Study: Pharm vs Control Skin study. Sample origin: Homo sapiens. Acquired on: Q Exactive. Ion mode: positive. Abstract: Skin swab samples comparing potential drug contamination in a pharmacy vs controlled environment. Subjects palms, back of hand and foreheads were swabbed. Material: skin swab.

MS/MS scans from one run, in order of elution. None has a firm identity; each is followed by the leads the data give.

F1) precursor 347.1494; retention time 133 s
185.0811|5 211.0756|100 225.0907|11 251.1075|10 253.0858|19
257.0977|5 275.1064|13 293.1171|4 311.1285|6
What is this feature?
[M+H]+ of C19H22O6; a weak lead is Oc1ccc2cc1-c1cc(ccc1O)CC(O)C(O)CC(O)C(O)C2 or something close to it.
Ranked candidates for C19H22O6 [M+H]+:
- Oc1ccc2cc1-c1cc(ccc1O)CC(O)C(O)CC(O)C(O)C2, p=0.35
- Oc1ccc2cc1-c1cc(ccc1O)CC(O)C(O)C(O)CC(O)C2, p=0.11
- not listed, p=0.54
Peak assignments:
- m/z 311.1285 C19H19O4+ (loss of 2 H2O)
- m/z 293.1171 C19H17O3+ (loss of 3 H2O)
- m/z 275.1064 C19H15O2+ (loss of H8O4)
- m/z 253.0858 C16H13O3+ (loss of C3H10O3)
- m/z 251.1075 C17H15O2+ (loss of C2H8O4)
- m/z 225.0907 C15H13O2+
- m/z 211.0756 C14H11O2+
- m/z 185.0811 C9H13O4+

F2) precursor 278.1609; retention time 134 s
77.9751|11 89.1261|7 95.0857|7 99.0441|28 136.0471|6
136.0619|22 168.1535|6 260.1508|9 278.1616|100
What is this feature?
Tentative composition C12H24NO6+. A better scan would help confirm this.

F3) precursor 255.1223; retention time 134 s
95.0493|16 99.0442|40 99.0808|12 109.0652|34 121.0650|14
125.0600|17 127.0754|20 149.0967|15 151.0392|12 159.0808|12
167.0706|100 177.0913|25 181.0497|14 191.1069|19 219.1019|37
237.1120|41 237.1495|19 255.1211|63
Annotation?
Precursor loses H2O to 237.1120, 2 H2O to 219.1019, CH2O2 + H2O to 191.1069, C6H10O4 to 109.0652. Tentative formulas, best first: C13H19O5+ 0.90. Top candidate: [M+H]+ of C13H18O5. Under C13H19O5+: fragments: 237.1120 C13H17O4+, 219.1019 C13H15O3+, 191.1069 C12H15O2+, 181.0497 C9H9O4+, 177.0913 C11H13O2+, 167.0706 C9H11O3+, 159.0808 C11H11O+, 151.0392 C8H7O3+, 149.0967 C10H13O+, 127.0754 C7H11O2+, 125.0600 C7H9O2+, 121.0650 C8H9O+, 109.0652 C7H9O+, 99.0808 C6H11O+, 99.0442 C5H7O2+, 95.0493 C6H7O+. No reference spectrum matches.
